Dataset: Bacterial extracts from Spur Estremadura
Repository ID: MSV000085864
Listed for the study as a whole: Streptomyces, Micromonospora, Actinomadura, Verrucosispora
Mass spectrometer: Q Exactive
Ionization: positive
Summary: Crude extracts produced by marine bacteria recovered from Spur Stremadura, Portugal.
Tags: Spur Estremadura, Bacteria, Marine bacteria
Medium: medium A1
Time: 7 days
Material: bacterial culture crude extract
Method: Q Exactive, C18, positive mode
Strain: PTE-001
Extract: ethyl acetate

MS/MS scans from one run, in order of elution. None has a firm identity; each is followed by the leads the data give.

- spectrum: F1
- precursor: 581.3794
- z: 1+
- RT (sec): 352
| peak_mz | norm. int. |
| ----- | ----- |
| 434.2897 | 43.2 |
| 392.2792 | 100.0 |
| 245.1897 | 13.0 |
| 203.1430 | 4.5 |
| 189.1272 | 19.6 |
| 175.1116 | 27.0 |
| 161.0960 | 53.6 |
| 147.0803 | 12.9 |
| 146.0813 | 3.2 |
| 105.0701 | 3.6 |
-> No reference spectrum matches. Formula candidates: C31H53N2O8+, score 0.72. Under C31H53N2O8+: main product ions: 434.2897 C25H40NO5+, 392.2792 C23H38NO4+, 245.1897 C17H25O+, 203.1430 C14H19O+, 189.1272 C13H17O+, 175.1116 C12H15O+, 161.0960 C11H13O+, 147.0803 C10H11O+.

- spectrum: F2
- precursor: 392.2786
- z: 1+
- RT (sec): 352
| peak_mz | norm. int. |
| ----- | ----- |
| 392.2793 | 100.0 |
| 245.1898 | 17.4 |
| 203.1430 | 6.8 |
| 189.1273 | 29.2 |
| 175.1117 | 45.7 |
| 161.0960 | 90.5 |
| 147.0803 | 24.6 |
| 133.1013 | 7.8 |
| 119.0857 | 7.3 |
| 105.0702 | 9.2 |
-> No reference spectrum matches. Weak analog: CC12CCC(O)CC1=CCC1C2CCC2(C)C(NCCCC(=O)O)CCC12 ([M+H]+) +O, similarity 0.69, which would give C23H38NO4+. Formula candidates: C23H38NO4+, score 0.72. Under C23H38NO4+: peaks explained: 245.1898 C17H25O+, 203.1430 C14H19O+, 189.1273 C13H17O+, 175.1117 C12H15O+, 161.0960 C11H13O+, 147.0803 C10H11O+, 133.1013 C10H13+, 119.0857 C9H11+, 105.0702 C8H9+.

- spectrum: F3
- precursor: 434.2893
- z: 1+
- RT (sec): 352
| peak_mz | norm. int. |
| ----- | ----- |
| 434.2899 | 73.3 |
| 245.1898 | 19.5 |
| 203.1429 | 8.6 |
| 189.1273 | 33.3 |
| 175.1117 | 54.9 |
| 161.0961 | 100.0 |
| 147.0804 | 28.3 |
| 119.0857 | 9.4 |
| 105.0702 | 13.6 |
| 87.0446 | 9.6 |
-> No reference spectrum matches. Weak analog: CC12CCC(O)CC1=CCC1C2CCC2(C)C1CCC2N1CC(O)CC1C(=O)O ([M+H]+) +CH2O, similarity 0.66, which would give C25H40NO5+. Formula candidates: C25H40NO5+, score 0.90. Under C25H40NO5+: peaks explained: 245.1898 C17H25O+, 203.1429 C14H19O+, 189.1273 C13H17O+, 175.1117 C12H15O+, 161.0961 C11H13O+, 147.0804 C10H11O+, 119.0857 C9H11+, 105.0702 C8H9+, 87.0446 C4H7O2+.

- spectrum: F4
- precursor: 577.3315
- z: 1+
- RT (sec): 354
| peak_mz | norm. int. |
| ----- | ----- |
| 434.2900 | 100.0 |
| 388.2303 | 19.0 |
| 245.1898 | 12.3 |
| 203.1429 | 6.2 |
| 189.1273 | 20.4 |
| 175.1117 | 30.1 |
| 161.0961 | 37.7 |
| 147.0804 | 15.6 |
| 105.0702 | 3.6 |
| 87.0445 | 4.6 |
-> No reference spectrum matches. No confident formula.

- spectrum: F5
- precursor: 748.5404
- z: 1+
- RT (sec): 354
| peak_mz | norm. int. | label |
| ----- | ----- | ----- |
| 191.1277 | 50.4 | C9H19O4+ |
| 175.1329 | 31.1 | C9H19O3+ |
| 173.1171 | 80.3 | C9H17O3+ |
| 133.0860 | 92.2 | C6H13O3+ |
| 117.0912 | 82.3 | C6H13O2+ |
| 115.0756 | 100.0 | C6H11O2+ |
| 113.0600 | 35.0 | C6H9O2+ |
| 99.0809 | 34.9 | C6H11O+ |
| 97.0652 | 28.9 | C6H9O+ |
| 75.0447 | 44.4 | C3H7O2+ |
-> Ion C36H78NO14+, likely [M+NH4]+ of C36H74O14; structure open.

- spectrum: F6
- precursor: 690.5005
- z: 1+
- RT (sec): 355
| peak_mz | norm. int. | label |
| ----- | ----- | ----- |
| 249.1692 | 23.8 | C12H25O5+ |
| 191.1276 | 50.4 | C9H19O4+ |
| 175.1329 | 23.8 | C9H19O3+ |
| 173.1172 | 67.1 | C9H17O3+ |
| 133.0860 | 92.5 | C6H13O3+ |
| 117.0913 | 70.3 | C6H13O2+ |
| 115.0756 | 100.0 | C6H11O2+ |
| 113.0600 | 33.3 | C6H9O2+ |
| 99.0809 | 30.9 | C6H11O+ |
| 75.0447 | 49.9 | C3H7O2+ |
-> Ion C33H72NO13+, likely [M+NH4]+ of C33H68O13; structure open.

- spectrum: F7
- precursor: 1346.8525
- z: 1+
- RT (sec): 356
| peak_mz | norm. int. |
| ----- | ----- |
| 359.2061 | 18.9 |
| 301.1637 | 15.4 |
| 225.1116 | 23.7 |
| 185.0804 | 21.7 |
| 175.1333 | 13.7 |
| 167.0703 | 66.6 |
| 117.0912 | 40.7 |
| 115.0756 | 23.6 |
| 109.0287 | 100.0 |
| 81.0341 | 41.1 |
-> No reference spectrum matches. No confident formula. Fragments with one fitting formula: 167.0703 C9H11O3+, 117.0912 C6H13O2+, 115.0756 C6H11O2+, 109.0287 C6H5O2+.

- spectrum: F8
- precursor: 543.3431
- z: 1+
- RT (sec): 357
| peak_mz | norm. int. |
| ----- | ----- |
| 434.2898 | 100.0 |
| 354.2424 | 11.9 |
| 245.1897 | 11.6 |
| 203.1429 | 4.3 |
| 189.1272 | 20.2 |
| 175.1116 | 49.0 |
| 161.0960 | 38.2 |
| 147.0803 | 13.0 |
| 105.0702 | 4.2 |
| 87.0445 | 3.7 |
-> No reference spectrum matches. Formula candidates: C31H47N2O6+, score 0.48.

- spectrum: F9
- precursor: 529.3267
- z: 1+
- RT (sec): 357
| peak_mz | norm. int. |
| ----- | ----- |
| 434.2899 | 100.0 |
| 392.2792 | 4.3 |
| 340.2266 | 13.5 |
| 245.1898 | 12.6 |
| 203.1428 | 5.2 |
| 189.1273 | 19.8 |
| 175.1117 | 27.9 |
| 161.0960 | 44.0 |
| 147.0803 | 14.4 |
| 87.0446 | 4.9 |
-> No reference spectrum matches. Formula candidates: C30H45N2O6+, score 0.63. Under C30H45N2O6+: fragment formulas: 434.2899 C25H40NO5+, 392.2792 C23H38NO4+, 340.2266 C22H30NO2+, 245.1898 C17H25O+, 203.1428 C14H19O+, 189.1273 C13H17O+, 175.1117 C12H15O+, 161.0960 C11H13O+, 147.0803 C10H11O+, 87.0446 C4H7O2+.

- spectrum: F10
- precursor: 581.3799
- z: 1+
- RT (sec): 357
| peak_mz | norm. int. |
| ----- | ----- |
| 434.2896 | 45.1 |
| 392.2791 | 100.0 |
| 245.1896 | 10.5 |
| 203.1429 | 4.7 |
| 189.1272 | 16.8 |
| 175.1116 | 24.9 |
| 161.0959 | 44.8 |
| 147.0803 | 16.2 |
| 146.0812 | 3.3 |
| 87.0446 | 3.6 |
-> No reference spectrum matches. Formula candidates: C31H53N2O8+, score 0.53. Under C31H53N2O8+: assigned ions: 434.2896 C25H40NO5+, 392.2791 C23H38NO4+, 245.1896 C17H25O+, 203.1429 C14H19O+, 189.1272 C13H17O+, 175.1116 C12H15O+, 161.0959 C11H13O+, 147.0803 C10H11O+.

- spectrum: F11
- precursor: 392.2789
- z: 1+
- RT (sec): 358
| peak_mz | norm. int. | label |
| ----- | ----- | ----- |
| 392.2794 | 100.0 | precursor |
| 245.1898 | 14.1 | C17H25O+ |
| 189.1273 | 21.6 | C13H17O+ |
| 175.1117 | 41.3 | C12H15O+ |
| 161.0961 | 66.4 | C11H13O+ |
| 151.0964 | 14.7 | C6H15O4+ |
| 147.0804 | 24.3 | C10H11O+ |
| 105.0703 | 9.9 | C8H9+ |
| 89.0602 | 23.0 |  |
| 87.0446 | 34.3 | C4H7O2+ |
-> Ion formula probably C23H38NO4+. Another ion of the same compound would help confirm this.

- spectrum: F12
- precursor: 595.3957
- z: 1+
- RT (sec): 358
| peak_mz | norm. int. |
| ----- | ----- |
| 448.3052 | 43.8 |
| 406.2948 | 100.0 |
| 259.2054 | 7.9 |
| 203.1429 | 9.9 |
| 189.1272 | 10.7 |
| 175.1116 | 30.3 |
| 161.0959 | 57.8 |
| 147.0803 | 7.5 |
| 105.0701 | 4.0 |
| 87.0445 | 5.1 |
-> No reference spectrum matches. Formula candidates: C32H55N2O8+, score 0.31. Fragments with one fitting formula: 87.0445 C4H7O2+.

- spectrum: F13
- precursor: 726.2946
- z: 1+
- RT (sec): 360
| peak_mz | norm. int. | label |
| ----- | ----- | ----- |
| 325.1266 | 4.1 |  |
| 323.1122 | 19.4 | C16H19O7+ |
| 281.1015 | 8.2 | C14H17O6+ |
| 237.0751 | 4.8 | C12H13O5+ |
| 193.0495 | 15.5 | C10H9O4+ |
| 149.0233 | 35.9 | C8H5O3+ |
| 133.0858 | 8.0 | C6H13O3+ |
| 131.0703 | 15.3 | C6H11O3+ |
| 89.0602 | 22.1 | C4H9O2+ |
| 87.0446 | 100.0 | C4H7O2+ |
-> Ion formula probably C34H48NO16+.

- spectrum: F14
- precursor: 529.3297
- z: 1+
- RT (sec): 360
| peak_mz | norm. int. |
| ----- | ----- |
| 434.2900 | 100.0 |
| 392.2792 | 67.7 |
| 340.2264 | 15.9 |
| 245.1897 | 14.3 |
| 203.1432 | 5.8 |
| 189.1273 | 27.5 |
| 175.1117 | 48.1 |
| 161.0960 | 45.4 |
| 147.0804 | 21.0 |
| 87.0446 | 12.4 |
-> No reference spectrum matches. Formula candidates: C27H49N2O6S+, score 0.40.

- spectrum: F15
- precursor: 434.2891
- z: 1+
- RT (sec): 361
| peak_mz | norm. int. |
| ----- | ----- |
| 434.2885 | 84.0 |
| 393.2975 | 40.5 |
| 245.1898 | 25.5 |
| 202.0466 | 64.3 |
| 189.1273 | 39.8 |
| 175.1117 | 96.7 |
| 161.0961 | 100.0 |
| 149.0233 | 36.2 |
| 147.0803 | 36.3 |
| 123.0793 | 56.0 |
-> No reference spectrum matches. No confident formula.

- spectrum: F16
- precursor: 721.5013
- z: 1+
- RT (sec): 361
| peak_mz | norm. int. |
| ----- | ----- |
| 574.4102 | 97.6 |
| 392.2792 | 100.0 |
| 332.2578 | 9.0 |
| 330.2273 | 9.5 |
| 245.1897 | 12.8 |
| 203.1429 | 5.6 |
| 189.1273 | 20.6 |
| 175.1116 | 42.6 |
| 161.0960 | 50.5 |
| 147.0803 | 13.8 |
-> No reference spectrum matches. No confident formula.

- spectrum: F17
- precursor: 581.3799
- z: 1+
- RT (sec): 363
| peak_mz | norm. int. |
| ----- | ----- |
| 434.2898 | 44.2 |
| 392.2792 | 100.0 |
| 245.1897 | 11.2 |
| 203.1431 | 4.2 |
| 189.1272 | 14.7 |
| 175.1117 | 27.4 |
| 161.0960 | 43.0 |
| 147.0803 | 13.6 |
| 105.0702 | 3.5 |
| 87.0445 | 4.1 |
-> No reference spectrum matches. Formula candidates: C31H53N2O8+, score 0.53. Under C31H53N2O8+: main product ions: 434.2898 C25H40NO5+, 392.2792 C23H38NO4+, 245.1897 C17H25O+, 203.1431 C14H19O+, 189.1272 C13H17O+, 175.1117 C12H15O+, 161.0960 C11H13O+, 147.0803 C10H11O+, 87.0445 C4H7O2+.

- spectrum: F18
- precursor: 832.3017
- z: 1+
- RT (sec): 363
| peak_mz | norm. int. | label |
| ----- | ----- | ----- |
| 709.2121 | 4.4 |  |
| 517.1705 | 2.7 |  |
| 473.1440 | 31.0 | C24H25O10+ |
| 325.1279 | 2.9 |  |
| 281.1017 | 24.0 | C14H17O6+ |
| 237.0755 | 20.4 | C12H13O5+ |
| 193.0495 | 58.3 | C10H9O4+ |
| 149.0232 | 100.0 | C8H5O3+ |
| 133.0859 | 8.6 | C6H13O3+ |
| 89.0602 | 34.7 | C4H9O2+ |
-> Ion C40H50NO18+, likely [M+NH4]+ of C40H46O18; structure open.
Possible structures for C40H46O18 [M+NH4]+ (probability): O=C(OCCOCCO)c1ccc(C(=O)OCCOCCOC(=O)c2ccc(C(=O)OCCOCCOC(=O)c3ccc(C(=O)OCCOCCO)cc3)cc2)cc1 (0.10) | O=C(OCCOCCO)c1ccccc1C(=O)OCCOCCOC(=O)c1ccccc1C(=O)OCCOCCOC(=O)c1ccccc1C(=O)OCCOCCO (in silico) (0.06) | O=C(OCCOCCOCCO)c1ccccc1C(=O)OCCOC(=O)c1ccccc1C(=O)OCCOC(=O)c1ccccc1C(=O)OCCOCCOCCO (in silico) (0.03) | not listed (0.81)

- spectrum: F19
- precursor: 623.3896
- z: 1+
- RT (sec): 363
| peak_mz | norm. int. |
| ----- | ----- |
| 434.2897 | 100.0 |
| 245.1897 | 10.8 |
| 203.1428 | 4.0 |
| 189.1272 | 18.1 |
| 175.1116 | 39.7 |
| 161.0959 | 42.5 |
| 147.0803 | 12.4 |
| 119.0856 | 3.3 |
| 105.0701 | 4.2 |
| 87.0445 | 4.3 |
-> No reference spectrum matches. Formula candidates: C33H55N2O9+, score 0.60. Under C33H55N2O9+: main product ions: 434.2897 C25H40NO5+, 245.1897 C17H25O+, 203.1428 C14H19O+, 189.1272 C13H17O+, 175.1116 C12H15O+, 161.0959 C11H13O+, 147.0803 C10H11O+, 105.0701 C8H9+, 87.0445 C4H7O2+.

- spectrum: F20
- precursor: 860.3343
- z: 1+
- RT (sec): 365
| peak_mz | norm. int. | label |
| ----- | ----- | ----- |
| 709.2141 | 5.5 |  |
| 473.1443 | 29.9 | C24H25O10+ |
| 393.2830 | 5.4 |  |
| 392.2795 | 4.1 | C23H38NO4+ |
| 281.1018 | 27.6 | C14H17O6+ |
| 237.0755 | 17.3 | C12H13O5+ |
| 193.0495 | 46.0 | C10H9O4+ |
| 149.0233 | 100.0 | C8H5O3+ |
| 133.0859 | 12.4 | C6H13O3+ |
| 89.0602 | 41.8 | C4H9O2+ |
-> Ion formula probably C42H54NO18+.

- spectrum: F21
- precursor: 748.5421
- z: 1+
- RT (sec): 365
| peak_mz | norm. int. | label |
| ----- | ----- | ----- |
| 249.1694 | 30.4 | C12H25O5+ |
| 191.1277 | 56.9 | C9H19O4+ |
| 173.1172 | 83.3 | C9H17O3+ |
| 133.0859 | 100.0 | C6H13O3+ |
| 117.0912 | 78.3 | C6H13O2+ |
| 115.0756 | 99.9 | C6H11O2+ |
| 113.0600 | 42.7 | C6H9O2+ |
| 99.0808 | 34.2 | C6H11O+ |
| 97.0652 | 28.8 | C6H9O+ |
| 75.0447 | 55.3 | C3H7O2+ |
-> Ion C36H78NO14+, likely [M+NH4]+ of C36H74O14; structure open.

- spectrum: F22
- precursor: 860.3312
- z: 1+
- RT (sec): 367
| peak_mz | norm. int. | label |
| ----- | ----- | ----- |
| 473.1431 | 26.1 | C24H25O10+ |
| 394.2852 | 16.5 |  |
| 393.2822 | 26.6 |  |
| 392.2793 | 20.1 | C23H38NO4+ |
| 281.1021 | 24.5 | C14H17O6+ |
| 193.0494 | 50.2 | C10H9O4+ |
| 161.0958 | 22.7 | C11H13O+ |
| 149.0232 | 100.0 | C8H5O3+ |
| 133.0859 | 30.0 | C6H13O3+ |
| 89.0602 | 63.1 | C4H9O2+ |
-> Ion formula probably C42H54NO18+.

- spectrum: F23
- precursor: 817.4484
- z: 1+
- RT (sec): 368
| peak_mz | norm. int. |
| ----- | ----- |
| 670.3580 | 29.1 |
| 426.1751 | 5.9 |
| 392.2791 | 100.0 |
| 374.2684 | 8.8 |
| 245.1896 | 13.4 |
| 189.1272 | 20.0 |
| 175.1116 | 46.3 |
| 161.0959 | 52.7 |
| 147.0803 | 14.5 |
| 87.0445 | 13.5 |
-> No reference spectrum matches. No confident formula. Fragments with one fitting formula: 87.0445 C4H7O2+.

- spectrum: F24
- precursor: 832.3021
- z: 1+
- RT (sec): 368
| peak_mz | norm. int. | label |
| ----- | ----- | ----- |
| 709.2134 | 5.0 |  |
| 517.1703 | 3.5 |  |
| 473.1440 | 31.5 | C24H25O10+ |
| 325.1279 | 3.1 |  |
| 281.1017 | 33.1 | C14H17O6+ |
| 237.0755 | 22.0 | C12H13O5+ |
| 193.0495 | 57.6 | C10H9O4+ |
| 149.0232 | 100.0 | C8H5O3+ |
| 133.0859 | 8.6 | C6H13O3+ |
| 89.0602 | 34.6 | C4H9O2+ |
-> Ion C40H50NO18+, likely [M+NH4]+ of C40H46O18; structure open.
Possible structures for C40H46O18 [M+NH4]+ (probability): O=C(OCCOCCO)c1ccc(C(=O)OCCOCCOC(=O)c2ccc(C(=O)OCCOCCOC(=O)c3ccc(C(=O)OCCOCCO)cc3)cc2)cc1 (0.10) | O=C(OCCOCCO)c1ccccc1C(=O)OCCOCCOC(=O)c1ccccc1C(=O)OCCOCCOC(=O)c1ccccc1C(=O)OCCOCCO (in silico) (0.06) | O=C(OCCOCCOCCO)c1ccccc1C(=O)OCCOC(=O)c1ccccc1C(=O)OCCOC(=O)c1ccccc1C(=O)OCCOCCOCCO (in silico) (0.03) | not listed (0.81)

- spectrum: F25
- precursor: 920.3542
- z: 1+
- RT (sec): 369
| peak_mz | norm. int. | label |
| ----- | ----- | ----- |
| 561.1942 | 4.6 |  |
| 473.1442 | 18.0 | C24H25O10+ |
| 325.1281 | 7.3 | C16H21O7+ |
| 281.1018 | 30.6 | C14H17O6+ |
| 237.0756 | 24.1 | C12H13O5+ |
| 193.0495 | 56.7 | C10H9O4+ |
| 177.1121 | 5.0 | C8H17O4+ |
| 149.0233 | 100.0 | C8H5O3+ |
| 133.0860 | 23.6 | C6H13O3+ |
| 89.0602 | 56.6 | C4H9O2+ |
-> Ion C44H58NO20+, likely [M+NH4]+ of C44H54O20; structure open.

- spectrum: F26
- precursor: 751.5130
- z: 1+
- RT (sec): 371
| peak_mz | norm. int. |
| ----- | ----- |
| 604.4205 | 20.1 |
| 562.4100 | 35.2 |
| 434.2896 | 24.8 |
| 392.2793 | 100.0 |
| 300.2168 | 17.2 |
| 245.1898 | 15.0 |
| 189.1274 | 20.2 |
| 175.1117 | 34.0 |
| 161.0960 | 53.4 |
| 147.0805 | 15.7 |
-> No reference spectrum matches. No confident formula.

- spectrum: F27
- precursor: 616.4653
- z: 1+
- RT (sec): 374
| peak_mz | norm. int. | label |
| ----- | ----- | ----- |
| 233.1745 | 21.3 | C12H25O4+ |
| 215.1640 | 18.4 | C12H23O3+ |
| 175.1330 | 48.3 | C9H19O3+ |
| 175.1119 | 15.9 | C12H15O+ |
| 161.0959 | 16.8 | C11H13O+ |
| 157.1223 | 22.9 | C9H17O2+ |
| 117.0912 | 100.0 | C6H13O2+ |
| 115.0756 | 31.6 | C6H11O2+ |
| 99.0808 | 52.5 | C6H11O+ |
| 85.0653 | 17.8 | C5H9O+ |
-> Tentatively PPG (10), CC(O)COC(C)COC(C)COC(C)COC(C)COC(C)COC(C)COC(C)COC(C)COC(C)CO or a related isomer (C30H62O11, [M+NH4]+).

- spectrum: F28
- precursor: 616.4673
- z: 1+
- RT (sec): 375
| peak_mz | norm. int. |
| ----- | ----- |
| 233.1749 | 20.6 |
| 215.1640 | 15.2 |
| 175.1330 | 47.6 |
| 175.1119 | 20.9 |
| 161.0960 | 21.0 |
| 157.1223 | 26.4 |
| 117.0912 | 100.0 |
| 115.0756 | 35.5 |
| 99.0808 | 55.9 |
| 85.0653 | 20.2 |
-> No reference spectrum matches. Formula candidates: C36H62N3O5+, score 0.18. Fragments with one fitting formula: 157.1223 C9H17O2+, 117.0912 C6H13O2+, 115.0756 C6H11O2+, 99.0808 C6H11O+, 85.0653 C5H9O+.

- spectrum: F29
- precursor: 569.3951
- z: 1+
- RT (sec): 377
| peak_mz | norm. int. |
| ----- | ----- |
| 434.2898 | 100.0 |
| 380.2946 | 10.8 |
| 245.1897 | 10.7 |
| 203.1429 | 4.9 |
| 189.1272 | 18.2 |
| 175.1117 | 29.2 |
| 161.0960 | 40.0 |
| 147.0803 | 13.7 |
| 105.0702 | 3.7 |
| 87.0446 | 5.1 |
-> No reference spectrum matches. Formula candidates: C34H53N2O5+, score 0.69. Under C34H53N2O5+: fragment formulas: 434.2898 C25H40NO5+, 380.2946 C26H38NO+, 245.1897 C17H25O+, 203.1429 C14H19O+, 189.1272 C13H17O+, 175.1117 C12H15O+, 161.0960 C11H13O+, 147.0803 C10H11O+, 87.0446 C4H7O2+.

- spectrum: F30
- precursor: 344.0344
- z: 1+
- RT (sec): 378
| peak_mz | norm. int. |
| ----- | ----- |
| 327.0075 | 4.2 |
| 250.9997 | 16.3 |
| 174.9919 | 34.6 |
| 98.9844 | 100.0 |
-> Ion C9H22Cl3NO4P+, likely [M+NH4]+ of C9H18Cl3O4P; structure open.
